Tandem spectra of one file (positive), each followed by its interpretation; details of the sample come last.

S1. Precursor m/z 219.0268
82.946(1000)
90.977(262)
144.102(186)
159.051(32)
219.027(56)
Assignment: Reads as inorganic or metal-containing ion. Estimated probability 0.65. RT = 15 s

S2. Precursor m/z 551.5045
55.055(97) <C4H7+>
57.071(467) <C4H9+>
67.055(179) <C5H7+>
69.071(94) <C5H9+>
71.060(27)
71.086(300) <C5H11+>
81.071(206) <C6H9+>
83.086(110) <C6H11+>
85.102(208) <C6H13+>
95.086(248) <C7H11+>
97.102(65) <C7H13+>
109.102(93) <C8H13+>
123.118(37) <C9H15+>
239.238(115) <C16H31O+>
246.818(28)
301.705(30)
325.947(32)
383.137(30)
551.505(1000) <C35H67O4+ (precursor)>
Assignment: Tentative composition C35H67O4+. RT = 7 s

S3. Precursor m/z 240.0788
67.055(72) <C5H7+>
82.066(35)
111.045(65) <C6H7O2+>
115.055(110) <C9H7+>
116.063(115) <C9H8+•>
117.070(80) <C9H9+>
125.016(1000) <C7H6Cl+ chlorobenzyl>
138.011(31)
138.995(134) <C7H4ClO+>
139.031(34)
141.070(77) <C11H9+ (loss of CH6ClNO2)>
142.078(333) <C11H10+•>
151.031(685) <C9H8Cl+ (loss of C3H7NO2)>
163.031(55) <C10H8Cl+ (loss of C2H7NO2)>
166.042(57) <C9H9ClN+ (loss of C3H6O2)>
167.026(39)
170.073(33)
177.047(434) <C11H10Cl+ (loss of CH5NO2)>
179.026(201) <C10H8ClO+ (loss of C2H7NO)>
179.062(63)
194.074(78) <C11H13ClN+ (loss of CH2O2)>
195.058(606) <C11H12ClO+ (loss of CH3NO)>
204.058(42) <C12H11ClN+ (loss of 2 H2O)>
205.042(252) <C12H10ClO+ (loss of H2O + NH3)>
222.069(361) <C12H13ClNO+ (loss of H2O)>
223.053(89) <C12H12ClO2+ (loss of NH3)>
240.079(729) <C12H15ClNO2+ (precursor)>
Assignment: [M+H]+ of C12H14ClNO2, probably Hydroxynorketamine, NC1(c2ccccc2Cl)CCCC(O)C1=O. Estimated probability 0.72. RT = 19 s.
Possible structures for C12H14ClNO2 [M+H]+ (probability): 0.72 Hydroxynorketamine, NC1(c2ccccc2Cl)CCCC(O)C1=O; 0.05 2-amino-2-(2-chlorophenyl)-5-hydroxycyclohexan-1-one, NC1(c2ccccc2Cl)CCC(O)CC1=O; 0.23 none of these

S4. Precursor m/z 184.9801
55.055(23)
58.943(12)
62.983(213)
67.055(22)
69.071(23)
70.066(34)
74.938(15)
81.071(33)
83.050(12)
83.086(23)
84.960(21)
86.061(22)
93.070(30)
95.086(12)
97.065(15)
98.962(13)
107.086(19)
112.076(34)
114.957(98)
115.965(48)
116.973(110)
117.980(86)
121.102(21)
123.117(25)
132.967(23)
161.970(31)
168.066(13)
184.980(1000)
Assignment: Reads as inorganic or metal-containing ion. Estimated probability 0.80. RT = 26 s

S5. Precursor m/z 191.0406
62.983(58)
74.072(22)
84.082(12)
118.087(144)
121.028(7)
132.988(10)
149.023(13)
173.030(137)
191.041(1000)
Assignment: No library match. Formula: undetermined. Neutral losses: H2O to 173.030. RT = 17 s

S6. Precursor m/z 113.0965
55.019(56) <C3H3O+ (loss of C4H10)>
55.055(69) <C4H7+ (loss of C3H6O)>
57.034(231) <C3H5O+ (loss of C4H8)>
57.071(55) <C4H9+ (loss of C3H4O)>
65.039(94) <C5H5+ (loss of C2H8O)>
67.019(46)
67.030(69)
67.055(1000) <C5H7+ (loss of C2H6O)>
68.014(39)
68.050(98)
69.034(492) <C4H5O+ (loss of C3H8)>
69.071(223) <C5H9+ (loss of C2H4O)>
70.030(557)
71.014(40)
71.050(698) <C4H7O+ (loss of C3H6)>
85.029(37)
85.066(95) <C5H9O+ (loss of C2H4)>
93.071(68)
95.014(35)
95.025(50)
95.050(399)
95.086(858) <C7H11+ (loss of H2O)>
96.009(360)
96.045(36)
113.097(97) <C7H13O+ (precursor)>
Assignment: Likely formula C7H12O ([M+H]+, ion C7H13O+). Estimated probability 0.87. RT = 12 s.
Possible structures for C7H12O [M+H]+ (probability): 0.26 4-Heptenal, CCC=CCCC=O; 0.07 2-methylcyclohexanone, CC1CCCCC1=O; 0.05 1-Hepten-3-one, C=CC(=O)CCCC; 0.03 1,6-Heptadien-4-ol, C=CCC(O)CC=C; 0.59 none of these

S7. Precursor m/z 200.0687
62.983(35)
70.066(71) <C4H8N+>
72.082(134) <C4H10N+>
112.076(27)
129.103(139)
140.069(124)
140.995(846) <C4H6KO3+ (loss of C3H9N)>
156.079(179) <C6H15KNO+ (loss of CO2)>
187.048(26)
200.069(1000) <C7H15KNO3+ (precursor)>
Assignment: Tentative composition C7H15KNO3+. Another ion of the same compound would help confirm this. Estimated probability 0.75. RT = 17 s

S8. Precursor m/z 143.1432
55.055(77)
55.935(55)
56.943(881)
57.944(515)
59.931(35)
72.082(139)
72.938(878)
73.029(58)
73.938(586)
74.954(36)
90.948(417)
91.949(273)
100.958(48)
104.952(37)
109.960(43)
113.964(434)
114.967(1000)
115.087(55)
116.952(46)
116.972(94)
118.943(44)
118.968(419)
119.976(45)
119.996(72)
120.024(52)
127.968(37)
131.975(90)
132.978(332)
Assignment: Reads as inorganic or metal-containing ion. Estimated probability 0.80. RT = 13 s

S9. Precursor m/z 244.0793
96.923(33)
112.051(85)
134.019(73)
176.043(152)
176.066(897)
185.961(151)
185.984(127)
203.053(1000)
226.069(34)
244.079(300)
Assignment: Tentative composition C8H15NNaO6+. A better scan would help confirm this. RT = 18 s

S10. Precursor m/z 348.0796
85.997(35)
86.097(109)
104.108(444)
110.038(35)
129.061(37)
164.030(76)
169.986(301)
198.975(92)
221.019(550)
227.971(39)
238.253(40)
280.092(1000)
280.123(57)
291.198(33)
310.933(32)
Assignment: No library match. Formula: undetermined. By mass alone: 104.108 C5H14NO+, 86.097 C5H12N+. Commonly read as 104.108 (choline), though other structures fit. RT = 15 s

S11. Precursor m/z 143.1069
55.019(74) <C3H3O+ (loss of C5H12O)>
55.055(697) <C4H7+ (loss of C4H8O2)>
57.034(51) <C3H5O+ (loss of C5H10O)>
57.071(157) <C4H9+ (loss of C4H6O2)>
66.896(32)
67.055(68) <C5H7+ (loss of C3H8O2)>
69.034(74) <C4H5O+ (loss of C4H10O)>
69.071(1000) <C5H9+ (loss of C3H6O2)>
72.082(93)
73.029(257) <C3H5O2+ (loss of C5H10)>
79.055(114) <C6H7+ (loss of C2H8O2)>
81.071(92) <C6H9+ (loss of C2H6O2)>
83.050(182) <C5H7O+ (loss of C3H8O)>
83.086(344) <C6H11+ (loss of C2H4O2)>
84.045(36)
85.065(59) <C5H9O+ (loss of C3H6O)>
87.045(39)
87.069(56)
97.065(61) <C6H9O+ (loss of C2H6O)>
97.102(107) <C7H13+ (loss of CH2O2)>
101.060(38)
102.092(228)
107.086(56) <C8H11+ (loss of 2 H2O)>
115.087(34)
125.025(41)
125.097(34)
128.062(51)
143.107(219) <C8H15O2+ (precursor)>
Assignment: Likely formula C8H14O2 ([M+H]+, ion C8H15O2+). Estimated probability 0.74. RT = 10 s.
Possible structures for C8H14O2 [M+H]+ (probability): 0.21 gamma-Octanolactone, CCCCC1CCC(=O)O1; 0.15 CCCC1CCCC(=O)O1; 0.03 5-butan-2-yloxolan-2-one, CCC(C)C1CCC(=O)O1; 0.61 none of these

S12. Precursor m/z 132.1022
69.071(55) <C5H9+ (loss of CH5NO2)>
86.097(1000) <C5H12N+ (loss of CH2O2)>
87.056(37)
90.056(905) <C3H8NO2+ (loss of C3H6)>
Assignment: Tentatively Leucine, CC(C)CC(N)C(=O)O or a related isomer (C6H13NO2, [M+H]+). Class: Carboxylic acids and derivatives. Estimated probability 0.55. RT = 21 s.
Possible structures for C6H13NO2 [M+H]+ (probability): 0.55 Leucine, CC(C)CC(N)C(=O)O; 0.06 Isoleucine, CCC(C)C(N)C(=O)O; 0.39 none of these

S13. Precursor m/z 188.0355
55.055(33) <C4H7+>
58.066(73) <C3H8N+>
70.066(85) <C4H8N+>
72.045(37) <C3H6NO+>
72.082(808) <C4H10N+>
82.066(38) <C5H8N+>
84.081(103) <C5H10N+>
96.006(139) <C2H3NNaO2+ (loss of C3H8OS)>
100.076(589) <C5H10NO+ (loss of HNaO2S)>
110.061(33)
112.113(43)
114.055(101) <C5H8NO2+ (loss of H3NaOS)>
114.092(132)
117.103(84)
119.031(48)
124.037(500) <C4H7NNaO2+ (loss of CH4OS)>
128.071(50)
142.051(62)
142.087(113)
142.123(147)
143.014(33) <C4H8NaO2S+ (loss of CH3NO)>
143.119(34)
147.026(111)
170.046(38)
170.082(51)
171.010(35) <C5H8NaO3S+ (loss of NH3)>
171.150(343)
188.036(1000) <C5H11NNaO3S+ (precursor)>
Assignment: [M+Na]+ of C5H11NO3S, probably Methionine sulfoxide, C[S+]([O-])CCC(N)C(=O)O. Estimated probability 0.82. RT = 24 s.
Possible structures for C5H11NO3S [M+Na]+ (probability): 0.82 Methionine sulfoxide, C[S+]([O-])CCC(N)C(=O)O; 0.18 none of these

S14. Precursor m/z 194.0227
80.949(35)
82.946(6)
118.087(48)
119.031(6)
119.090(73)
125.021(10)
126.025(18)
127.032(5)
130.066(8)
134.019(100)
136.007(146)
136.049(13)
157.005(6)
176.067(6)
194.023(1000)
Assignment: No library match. Formula: undetermined. RT = 19 s

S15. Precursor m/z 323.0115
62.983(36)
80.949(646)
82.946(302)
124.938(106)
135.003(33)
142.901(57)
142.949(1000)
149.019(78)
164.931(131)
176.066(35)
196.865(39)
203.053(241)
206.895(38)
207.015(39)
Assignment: Reads as inorganic or metal-containing ion. Estimated probability 0.80. RT = 24 s

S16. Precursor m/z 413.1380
80.949(70)
90.038(117) <C3H8NS+>
163.087(39)
164.932(104)
180.905(57)
237.106(1000) <C12H17N2OS+>
413.139(449) <C18H25N2O7S+ (precursor)>
Assignment: Tentative composition C18H25N2O7S+. A better scan would help confirm this. Estimated probability 0.76. RT = 24 s.
Possible structures for C18H24N2O7S [M+H]+ (probability): 0.17 Cc1ccc(OC2OC(C(=O)O)C(O)C(O)C2O)c(C)c1NC1=NCCCS1; 0.10 Cc1cc(OC2OC(C(=O)O)C(O)C(O)C2O)cc(C)c1NC1=NCCCS1; 0.73 none of these

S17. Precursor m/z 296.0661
86.097(229) <C5H12N+>
104.108(1000) <C5H14NO+ choline>
169.986(77)
236.993(337) <C5H11KO6P+ (loss of C3H9N)>
296.066(646) <C8H20KNO6P+ (precursor)>
Assignment: [M+K]+ of C8H20NO6P, probably Glycero-3-phosphocholine, C[N+](C)(C)CCOP(=O)([O-])OCC(O)CO. Estimated probability 0.78. RT = 15 s.
Possible structures for C8H20NO6P [M+K]+ (probability): 0.78 Glycero-3-phosphocholine, C[N+](C)(C)CCOP(=O)([O-])OCC(O)CO; 0.22 none of these

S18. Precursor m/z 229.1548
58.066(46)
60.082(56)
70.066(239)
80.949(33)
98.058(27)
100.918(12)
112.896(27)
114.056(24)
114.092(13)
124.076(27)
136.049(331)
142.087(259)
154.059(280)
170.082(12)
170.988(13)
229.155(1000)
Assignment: Tentative composition C11H21N2O3+. RT = 17 s

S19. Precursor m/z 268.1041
136.062(1000) <C5H6N5+ protonated adenine>
137.046(95) <C5H5N4O+>
210.051(139)
268.105(115) <C10H14N5O4+ (precursor)>
Assignment: [M+H]+ of C10H13N5O4, probably Adenosine, Nc1ncnc2c1ncn2C1OC(CO)C(O)C1O. Estimated probability 0.82. RT = 25 s.
Possible structures for C10H13N5O4 [M+H]+ (probability): 0.82 Adenosine, Nc1ncnc2c1ncn2C1OC(CO)C(O)C1O; 0.18 none of these

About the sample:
Source: Mus musculus
MS platform: Q Exactive Plus
Preparation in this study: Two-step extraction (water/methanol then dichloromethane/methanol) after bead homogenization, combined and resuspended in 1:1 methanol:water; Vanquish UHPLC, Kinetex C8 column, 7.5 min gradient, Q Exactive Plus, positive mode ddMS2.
Health: healthy
Latitude and longitude as deposited: 35.19 N, 97.44 W
Material: plasma
Treatment: uninfected control
Extract: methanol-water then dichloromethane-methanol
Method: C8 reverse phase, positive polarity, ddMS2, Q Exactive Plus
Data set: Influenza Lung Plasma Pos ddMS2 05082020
